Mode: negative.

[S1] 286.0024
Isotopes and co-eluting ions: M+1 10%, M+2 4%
109.0292|8% C6H5O2- (C4H3NO5S lost)
134.0610|6% C8H8NO- (C2O6S lost)
144.0455|4% C9H6NO- (CH2O6S lost)
147.0323|11%
160.0400|13% C9H6NO2- (CH2O5S lost)
162.0559|100% C9H8NO2- (CO5S lost)
163.0591|11%
188.0344|6% C10H6NO3- (H2O4S lost)
206.0457|21% C10H8NO4- (SO3 lost)
286.0021|4% C10H8NO7S- precursor
Call: Ion C10H8NO7S-, likely [M-H]- of C10H9NO7S; structure open. Confidence 0.70. It comes off at 2.0 min. CE 15.
Candidates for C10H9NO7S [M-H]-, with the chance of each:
- O=C(O)CC1C(=O)Nc2ccc(OS(=O)(=O)O)cc21 (in silico) (0.14)
- none of these (0.86)

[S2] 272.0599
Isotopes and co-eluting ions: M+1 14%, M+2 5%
81.0342|24% C5H5O- (C6H9NO4S lost)
123.0450|73% C7H7O2- (C4H7NO3S lost)
133.0654|100% C9H9O- (C2H5NO4S lost)
134.0702|12%
135.0451|40% C8H7O2- (C3H7NO3S lost)
149.0603|10% C9H9O2- (C2H5NO3S lost)
151.0392|10% C8H7O3- (C3H7NO2S lost)
177.0556|55% C10H9O3- (CH5NO2S lost)
193.0512|15% C10H9O4- (CH5NOS lost)
195.0649|16% C10H11O4- (CH3NOS lost)
Call: Best ion formula, uncertain: C11H14NO5S-. Confidence 0.54. It comes off at 2.1 min. CE 15.

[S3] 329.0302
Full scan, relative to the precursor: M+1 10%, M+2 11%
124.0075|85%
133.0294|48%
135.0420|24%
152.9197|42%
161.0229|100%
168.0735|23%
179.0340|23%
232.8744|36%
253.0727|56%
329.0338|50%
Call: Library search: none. No confident formula. It comes off at 2.1 min. CE 15.

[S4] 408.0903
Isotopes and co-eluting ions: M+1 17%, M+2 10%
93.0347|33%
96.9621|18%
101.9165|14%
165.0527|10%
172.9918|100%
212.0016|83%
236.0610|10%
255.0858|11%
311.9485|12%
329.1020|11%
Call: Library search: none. Formula candidates: C17H18N3O7S- 0.09. It comes off at 2.2 min. CE 15.

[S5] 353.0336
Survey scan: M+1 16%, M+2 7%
79.9572|10%
123.0089|28%
124.0078|11%
137.0244|100% C7H5O3-
138.0304|16%
229.0867|21% C14H13O3- (CO5S lost)
255.0661|20% C15H11O4- (H2O4S lost)
273.0764|71% C15H13O5- (SO3 lost)
274.0814|15%
353.0325|85% C15H13O8S- precursor
Call: Best ion formula, uncertain: C15H13O8S-. Confidence 0.70. It comes off at 2.3 min. CE 15.
Candidates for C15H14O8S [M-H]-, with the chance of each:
- O=S(=O)(O)C1c2ccc(O)cc2OC(c2ccc(O)c(O)c2)C1O (0.06)
- O=S(=O)(O)Oc1cccc(C2Oc3cc(O)cc(O)c3CC2O)c1 (0.05)
- none of these (0.89)

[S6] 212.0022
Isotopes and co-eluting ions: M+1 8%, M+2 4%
77.0391|5% C6H5- (C2HNO4S lost)
79.9573|11%
80.9648|8% HO3S- (C8H5NO lost)
96.9589|10% HO4S- (C8H5N lost)
104.0506|8% C7H6N- (CO4S lost)
105.0343|5% C7H5O- (CHNO3S lost)
131.0374|33%
132.0459|100% C8H6NO- (SO3 lost)
135.0462|16%
212.0034|23% C8H6NO4S- precursor
Call: [M-H]- of C8H7NO4S; best candidate, uncertain: Indoxyl sulfate, O=S(=O)(O)Oc1c[nH]c2ccccc12. Confidence 0.58. It comes off at 2.4 min. CE 15.
Candidates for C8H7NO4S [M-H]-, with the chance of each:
- Indoxyl sulfate, O=S(=O)(O)Oc1c[nH]c2ccccc12 (0.58)
- none of these (0.42)

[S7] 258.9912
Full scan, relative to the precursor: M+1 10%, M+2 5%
93.0337|58% C6H5O- (C3H2O6S lost)
95.9510|21%
107.0505|60% C7H7O- (C2O6S lost)
118.9409|43%
124.0072|50%
134.0383|21%
135.0445|100% C8H7O2- (CO5S lost)
137.0626|41%
179.0319|33%
187.0066|44% C7H7O4S- (C2O3 lost)
Call: Best ion formula, uncertain: C9H7O7S-. Confidence 0.59. It comes off at 2.6 min. CE 15.
Candidates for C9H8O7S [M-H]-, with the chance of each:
- Caffeic acid 4-O-sulfate, O=C(O)C=Cc1ccc(OS(=O)(=O)O)c(O)c1 (0.10)
- caffeic acid 3-sulfate, O=C(O)C=Cc1ccc(O)c(OS(=O)(=O)O)c1 (0.07)
- 2-oxo-3-[4-(sulfooxy)phenyl]propanoic acid, O=C(O)C(=O)Cc1ccc(OS(=O)(=O)O)cc1 (0.06)
- none of these (0.77)

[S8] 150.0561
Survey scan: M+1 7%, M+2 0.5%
76.9824|9%
91.0191|29%
92.0245|18%
93.0357|23% C6H5O- (C2H3NO lost)
109.0299|100% C6H5O2- (C2H3N lost)
110.0318|9%
135.0092|27%
137.0253|11%
Call: Ion C8H8NO2-, likely [M-H]- of C8H9NO2; structure open. Confidence 0.84. It comes off at 2.7 min. CE 15.

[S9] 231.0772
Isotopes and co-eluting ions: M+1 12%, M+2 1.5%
92.0277|14%
107.0148|15%
107.0513|15% C7H7O- (C5H4N2O2 lost)
108.0209|30%
109.0300|27% C6H5O2- (C6H6N2O lost)
136.0149|21%
151.0393|100% C8H7O3- (C4H4N2 lost)
153.0195|47%
213.1144|14%
214.9623|17%
Call: Best ion formula, uncertain: C12H11N2O3-. Confidence 0.54. It comes off at 2.7 min. CE 15.

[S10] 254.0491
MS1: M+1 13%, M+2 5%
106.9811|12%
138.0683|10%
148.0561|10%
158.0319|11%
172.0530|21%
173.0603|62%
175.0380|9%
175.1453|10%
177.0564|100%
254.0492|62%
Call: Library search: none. Formula candidates: C11H12NO4S- 0.81. Top candidate: [M-H]- of C11H13NO4S. If C11H12NO4S-: fragment formulas: 177.0564 C10H9O3-, 173.0603 C11H9O2-, 106.9811 C2H3O3S-. It comes off at 2.8 min. CE 15.

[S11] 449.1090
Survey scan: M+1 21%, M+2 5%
96.9601|8%
125.0243|11% C6H5O3-
165.0197|30% C8H5O4-
166.0226|13%
214.0623|7%
229.0851|6% C14H13O3-
232.8717|9%
272.0623|13%
273.0767|100% C15H13O5- (C6H8O6 lost)
274.0796|27%
Call: Ion C21H21O11-, likely [M-H]- of C21H22O11; structure open. Confidence 0.79. It comes off at 3.0 min. CE 15.

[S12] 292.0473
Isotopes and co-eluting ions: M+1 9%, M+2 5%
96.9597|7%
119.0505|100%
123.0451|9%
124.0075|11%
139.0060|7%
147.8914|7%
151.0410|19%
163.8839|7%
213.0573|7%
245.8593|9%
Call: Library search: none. Formula candidates: C10H14NO7S- 0.13. It comes off at 3.1 min. CE 15.

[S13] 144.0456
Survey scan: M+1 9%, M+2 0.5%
99.9262|50%
114.0358|42%
115.0435|82%
116.0506|42% C8H6N- (CO lost)
126.0362|92%
144.0457|100% C9H6NO- precursor
Call: Ion C9H6NO-, likely [M-H]- of C9H7NO; structure open. Confidence 0.81. It comes off at 3.3 min. CE 15.
Candidates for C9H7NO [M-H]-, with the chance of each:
- Indole-3-carboxaldehyde, O=Cc1c[nH]c2ccccc12 (0.29)
- 2-Hydroxyquinoline, O=c1ccc2ccccc2[nH]1 (0.04)
- Benzoylacetonitrile, N#CCC(=O)c1ccccc1 (0.03)
- Isoquinoline N-oxide, [O-][n+]1ccc2ccccc2c1 (0.03)
- none of these (0.61)

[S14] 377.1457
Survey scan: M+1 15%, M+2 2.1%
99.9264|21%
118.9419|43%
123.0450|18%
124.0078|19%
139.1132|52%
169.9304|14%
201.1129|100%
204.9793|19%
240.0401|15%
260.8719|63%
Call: Best ion formula, uncertain: C16H25O10-. Some main peaks are unassigned, so the spectrum may be mixed. It comes off at 3.4 min. CE 15.

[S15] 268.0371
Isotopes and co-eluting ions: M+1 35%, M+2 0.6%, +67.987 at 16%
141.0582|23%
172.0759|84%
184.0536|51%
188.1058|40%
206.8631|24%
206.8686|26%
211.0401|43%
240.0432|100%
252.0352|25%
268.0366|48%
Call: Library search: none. No confident formula. Neutral losses: CO to 240.0432. It comes off at 3.6 min. CE 15.

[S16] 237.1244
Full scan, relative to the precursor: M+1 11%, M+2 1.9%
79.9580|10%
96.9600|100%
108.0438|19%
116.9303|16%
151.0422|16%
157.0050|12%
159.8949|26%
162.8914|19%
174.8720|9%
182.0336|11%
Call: Best ion formula, uncertain: C12H17N2O3-. A better scan would help confirm this. Some main peaks are unassigned, so the spectrum may be mixed. It comes off at 3.8 min. CE 15.

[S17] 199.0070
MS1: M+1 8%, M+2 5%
115.1064|2%
119.0015|1%
119.0504|100% C8H7O- (SO3 lost)
120.0520|9%
121.0287|20% C7H5O2- (CH2O2S lost)
122.0326|2%
136.9460|3%
147.8919|1%
180.9983|4%
199.0080|2% C8H7O4S- precursor
Call: Ion C8H7O4S-, likely [M-H]- of C8H8O4S; structure open. Confidence 0.77. It comes off at 3.9 min. CE 15.
Candidates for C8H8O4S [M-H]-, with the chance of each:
- 4-vinylphenol sulfate, C=Cc1ccc(OS(=O)(=O)O)cc1 (0.17)
- none of these (0.83)

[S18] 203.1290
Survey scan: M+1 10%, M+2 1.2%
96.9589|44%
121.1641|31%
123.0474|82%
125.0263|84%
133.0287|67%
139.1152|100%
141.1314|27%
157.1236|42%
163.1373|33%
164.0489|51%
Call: Best ion formula, uncertain: C10H19O4-. Some main peaks are unassigned, so the spectrum may be mixed. It comes off at 4.0 min. CE 15.

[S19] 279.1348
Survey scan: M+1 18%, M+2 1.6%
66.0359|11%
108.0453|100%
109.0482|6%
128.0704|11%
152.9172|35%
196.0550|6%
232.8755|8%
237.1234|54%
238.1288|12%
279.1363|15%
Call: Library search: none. No confident formula. Neutral losses: C2H2O to 237.1234. It comes off at 4.1 min. CE 15.

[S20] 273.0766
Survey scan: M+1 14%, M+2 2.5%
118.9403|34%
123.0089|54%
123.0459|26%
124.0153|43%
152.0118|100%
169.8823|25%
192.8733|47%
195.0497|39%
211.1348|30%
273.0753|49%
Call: Best ion formula, uncertain: C15H13O5-. Some main peaks are unassigned, so the spectrum may be mixed. It comes off at 4.2 min. CE 15.

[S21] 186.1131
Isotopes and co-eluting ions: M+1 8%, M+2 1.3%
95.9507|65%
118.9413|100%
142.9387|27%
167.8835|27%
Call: Best ion formula, uncertain: C9H16NO3-. A better scan would help confirm this. Some main peaks are unassigned, so the spectrum may be mixed. It comes off at 5.0 min. CE 15.

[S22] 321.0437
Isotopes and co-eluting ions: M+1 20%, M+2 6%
91.0557|31% C7H7-
119.0501|100% C8H7O-
121.0287|89% C7H5O2-
122.0339|22%
135.0452|40% C8H7O2- (C7H6O4S lost)
186.9294|23%
200.0735|23%
241.0867|55% C15H13O3- (SO3 lost)
254.8580|59%
321.0422|32% C15H13O6S- precursor
Call: Ion C15H13O6S-, likely [M-H]- of C15H14O6S; structure open. Confidence 0.75. It comes off at 5.8 min. CE 15.

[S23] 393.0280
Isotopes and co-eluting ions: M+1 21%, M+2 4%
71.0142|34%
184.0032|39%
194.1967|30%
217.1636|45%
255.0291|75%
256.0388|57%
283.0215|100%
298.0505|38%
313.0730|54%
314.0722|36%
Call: Best ion formula, uncertain: C17H13O9S-. It comes off at 6.1 min. CE 15.

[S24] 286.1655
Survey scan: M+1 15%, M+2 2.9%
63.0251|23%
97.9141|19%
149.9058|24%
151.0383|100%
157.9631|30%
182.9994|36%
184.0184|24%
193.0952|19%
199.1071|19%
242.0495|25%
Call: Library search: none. No confident formula. It comes off at 6.4 min. CE 15.

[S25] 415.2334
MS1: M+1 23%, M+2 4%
73.0294|20% C3H5O2-
74.0226|17%
85.0302|18% C4H5O2-
139.9597|16%
149.9912|16%
191.1443|20% C13H19O-
209.0854|22%
239.1655|100% C14H23O3- (C7H12O5 lost)
347.8972|16%
415.2378|58% C21H35O8- precursor
Call: Best ion formula, uncertain: C21H35O8-. Confidence 0.56. It comes off at 6.6 min. CE 15.

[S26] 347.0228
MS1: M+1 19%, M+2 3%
132.0215|4%
195.0454|14% C13H7O2- (C3H4O5S lost)
208.0526|4%
223.0395|24%
224.0464|7%
251.0346|14%
252.0426|92%
253.0457|13%
267.0663|100% C16H11O4- (SO3 lost)
268.0683|19%
Call: [M-H]- of C16H12O7S; best candidate, uncertain: Formononetin 7-sulfate, COc1ccc(-c2coc3cc(OS(=O)(=O)O)ccc3c2=O)cc1. Likely class: Isoflavonoids. Confidence 0.60. It comes off at 6.8 min. CE 15.
Candidates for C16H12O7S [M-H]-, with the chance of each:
- Formononetin 7-sulfate, COc1ccc(-c2coc3cc(OS(=O)(=O)O)ccc3c2=O)cc1 (0.60)
- none of these (0.40)

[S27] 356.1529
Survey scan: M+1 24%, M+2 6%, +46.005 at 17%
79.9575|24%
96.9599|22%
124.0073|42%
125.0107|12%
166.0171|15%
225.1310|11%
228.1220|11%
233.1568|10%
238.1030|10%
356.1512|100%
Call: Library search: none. Formula candidates: C17H26NO5S- 0.23. It comes off at 7.0 min. CE 15.

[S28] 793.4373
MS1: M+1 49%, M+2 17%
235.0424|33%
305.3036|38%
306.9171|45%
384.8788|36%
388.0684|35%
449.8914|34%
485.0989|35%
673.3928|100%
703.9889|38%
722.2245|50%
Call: Best ion formula, uncertain: C42H65O14-. Some main peaks are unassigned, so the spectrum may be mixed. It comes off at 7.1 min. CE 15.

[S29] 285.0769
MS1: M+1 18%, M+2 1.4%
83.0136|10% C4H3O2-
107.0146|12%
136.0158|21%
138.9103|8%
151.0033|22%
218.8658|13%
240.0451|20%
269.0405|13%
270.0528|51%
285.0767|100% C16H13O5- precursor
Call: Ion C16H13O5-, likely [M-H]- of C16H14O5; structure open. Confidence 0.81. It comes off at 7.2 min. CE 15.

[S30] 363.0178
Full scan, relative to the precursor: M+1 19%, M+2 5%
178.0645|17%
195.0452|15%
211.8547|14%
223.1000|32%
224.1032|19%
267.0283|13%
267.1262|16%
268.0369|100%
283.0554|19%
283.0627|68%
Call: Best ion formula, uncertain: C16H11O8S-. It comes off at 7.7 min. CE 15.

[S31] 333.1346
127.0762|15% C7H11O2-
181.0753|14%
191.0732|14% C11H11O3- (C5H11NaO3 lost)
192.0758|19%
221.1534|14%
224.0482|13%
237.0839|10%
253.0508|71%
265.1454|100% C15H21O4- (CHNaO2 lost)
266.1425|12%
Call: Best ion formula, uncertain: C16H22NaO6-. Another ion of the same compound would help confirm this. Confidence 0.62. The spectrum may be mixed. It comes off at 7.8 min. CE 15.

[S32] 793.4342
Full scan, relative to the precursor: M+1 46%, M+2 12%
455.3550|12% C30H47O3-
456.3550|10%
538.1069|8%
631.3815|100% C36H55O9- (C6H10O5 lost)
632.3884|68%
633.3903|14%
673.3940|82% C38H57O10- (C4H8O4 lost)
674.4028|65%
690.3891|10%
748.3873|9%
Call: Best ion formula, uncertain: C42H65O14-. Likely class: Prenol lipids. Confidence 0.57. It comes off at 7.9 min. CE 15.

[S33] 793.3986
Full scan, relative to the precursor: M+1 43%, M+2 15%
190.9960|17%
631.3876|100%
632.3861|50%
633.3917|35%
673.3782|21% C34H57O13- (C7H4O2 lost)
673.3947|98% C38H57O10- (C3H4O5 lost)
674.3976|59%
748.4000|28%
749.1560|19%
793.4039|64% C41H61O15- precursor
Call: Tentatively Betavulgaroside IV, CC1(C)CCC2(C(=O)O)CCC3(C)C(=CCC4C5(C)CCC(OC6OC(C(=O)O)C(O)C(OC(OCC(=O)O)C(O)C(=O)O)C6O)C(C)(C)C5CCC43C)C2C1 or a related isomer (C41H62O15, [M-H]-). Likely class: Prenol lipids. A better scan would help confirm this. Confidence 0.60. It comes off at 8.1 min. CE 15.
Candidates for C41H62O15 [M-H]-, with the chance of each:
- Betavulgaroside IV, CC1(C)CCC2(C(=O)O)CCC3(C)C(=CCC4C5(C)CCC(OC6OC(C(=O)O)C(O)C(OC(OCC(=O)O)C(O)C(=O)O)C6O)C(C)(C)C5CCC43C)C2C1 (0.60)
- none of these (0.40)

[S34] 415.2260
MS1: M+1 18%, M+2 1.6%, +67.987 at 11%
152.9974|15% C3H6O5P-
244.8417|6%
279.2326|100% C18H31O2- (C3H5O4P lost)
280.2339|6%
280.2397|11%
297.1510|16% C19H21O3- (C2H15O3P lost)
344.1529|7%
346.1554|18%
347.1564|5%
415.2274|5% C21H36O6P- precursor
Call: Best ion formula, uncertain: C21H36O6P-. Confidence 0.57. It comes off at 8.1 min. CE 15.
Candidates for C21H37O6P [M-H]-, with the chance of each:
- CPA(18:2(9Z,12Z)/0:0), CCCCCC=CCC=CCCCCCCCC(=O)OCC1COP(=O)(O)O1 (0.18)
- none of these (0.82)

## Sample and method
MS platform: Waters SYNAPT G2-S
